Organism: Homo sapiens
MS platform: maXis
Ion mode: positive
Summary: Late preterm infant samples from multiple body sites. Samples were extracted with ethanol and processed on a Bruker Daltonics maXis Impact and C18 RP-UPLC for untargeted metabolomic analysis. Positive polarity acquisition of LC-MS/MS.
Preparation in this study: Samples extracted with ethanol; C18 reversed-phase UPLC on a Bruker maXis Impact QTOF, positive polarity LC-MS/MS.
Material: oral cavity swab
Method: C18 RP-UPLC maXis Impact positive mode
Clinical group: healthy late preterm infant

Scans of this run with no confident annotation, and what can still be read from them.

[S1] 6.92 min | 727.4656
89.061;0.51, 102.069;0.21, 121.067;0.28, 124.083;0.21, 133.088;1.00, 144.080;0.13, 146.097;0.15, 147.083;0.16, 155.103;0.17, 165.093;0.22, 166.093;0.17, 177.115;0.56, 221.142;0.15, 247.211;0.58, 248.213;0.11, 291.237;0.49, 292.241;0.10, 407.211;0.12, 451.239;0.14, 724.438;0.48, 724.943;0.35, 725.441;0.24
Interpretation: Tentative composition C37H68NaO12+. This ion alone may not settle the call.

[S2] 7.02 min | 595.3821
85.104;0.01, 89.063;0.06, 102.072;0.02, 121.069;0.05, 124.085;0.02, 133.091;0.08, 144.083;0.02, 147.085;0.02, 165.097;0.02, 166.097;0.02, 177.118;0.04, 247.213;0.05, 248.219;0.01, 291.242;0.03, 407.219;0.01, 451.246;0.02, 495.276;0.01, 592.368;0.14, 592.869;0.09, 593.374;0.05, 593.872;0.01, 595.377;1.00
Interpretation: Tentative composition C31H56NaO9+. A better scan would help confirm this.

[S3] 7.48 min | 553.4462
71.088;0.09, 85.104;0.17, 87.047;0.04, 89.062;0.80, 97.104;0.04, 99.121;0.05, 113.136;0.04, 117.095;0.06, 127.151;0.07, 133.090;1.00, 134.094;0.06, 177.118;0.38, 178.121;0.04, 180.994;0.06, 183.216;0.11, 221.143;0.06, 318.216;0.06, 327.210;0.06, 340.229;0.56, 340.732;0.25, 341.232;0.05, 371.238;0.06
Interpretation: Tentative composition C28H61N2O8+. This ion alone may not settle the call. Some main peaks are unassigned, so the spectrum may be mixed.

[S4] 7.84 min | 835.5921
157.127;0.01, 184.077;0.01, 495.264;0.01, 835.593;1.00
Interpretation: Tentative composition C47H84N2O8P+. (p = 0.53).
Annotated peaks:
  m/z 835.593 C47H84N2O8P+ (precursor)
  m/z 495.264 C25H40N2O6P+
  m/z 184.077 C12H10NO+

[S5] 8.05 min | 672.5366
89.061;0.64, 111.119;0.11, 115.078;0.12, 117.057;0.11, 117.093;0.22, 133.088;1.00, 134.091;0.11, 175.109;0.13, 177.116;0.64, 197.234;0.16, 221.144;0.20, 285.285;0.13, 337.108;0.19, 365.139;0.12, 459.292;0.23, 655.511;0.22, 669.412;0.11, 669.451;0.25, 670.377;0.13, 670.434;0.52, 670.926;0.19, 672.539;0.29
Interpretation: Tentative composition C38H74NO8+. A better scan would help confirm this. (p = 0.71).
Annotated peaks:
  m/z 672.539 C38H74NO8+ (precursor)
  m/z 655.511 C38H71O8+
  m/z 459.292 C24H43O8+
  m/z 117.093 C6H13O2+

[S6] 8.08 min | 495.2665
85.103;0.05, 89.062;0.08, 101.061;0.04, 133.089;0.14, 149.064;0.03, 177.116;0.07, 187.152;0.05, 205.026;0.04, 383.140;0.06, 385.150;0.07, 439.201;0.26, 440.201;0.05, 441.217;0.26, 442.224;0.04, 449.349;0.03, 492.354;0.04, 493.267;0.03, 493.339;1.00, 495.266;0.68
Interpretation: Tentative composition C30H40O4P+. A better scan would help confirm this.

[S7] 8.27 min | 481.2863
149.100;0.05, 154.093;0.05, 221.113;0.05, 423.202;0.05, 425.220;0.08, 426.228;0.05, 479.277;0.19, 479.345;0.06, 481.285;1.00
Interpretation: Tentative composition C32H37N2O2+. A better scan would help confirm this.

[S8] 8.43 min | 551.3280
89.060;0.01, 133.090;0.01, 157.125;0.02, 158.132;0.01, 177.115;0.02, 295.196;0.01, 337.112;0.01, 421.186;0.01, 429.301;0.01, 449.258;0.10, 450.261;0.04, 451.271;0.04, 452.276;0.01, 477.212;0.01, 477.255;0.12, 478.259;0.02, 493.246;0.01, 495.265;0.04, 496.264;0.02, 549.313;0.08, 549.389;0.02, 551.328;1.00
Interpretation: Tentative composition C33H44FN2O4+. A better scan would help confirm this. (p = 0.73).
Ranked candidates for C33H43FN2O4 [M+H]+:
  Cc1nc2c(cc(C3CCC(C)(C)CC3)n2C)c(-c2cc(F)c3c(c2C)CCCO3)c1C(OC(C)(C)C)C(=O)O, p=0.27
  something else, p=0.73
Annotated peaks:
  m/z 551.328 C33H44FN2O4+ (precursor)
  m/z 495.265 C29H36FN2O4+
  m/z 493.246 C29H34FN2O4+
  m/z 477.255 C29H34FN2O3+
  m/z 451.271 C31H35N2O+
  m/z 421.186 C26H26FO4+
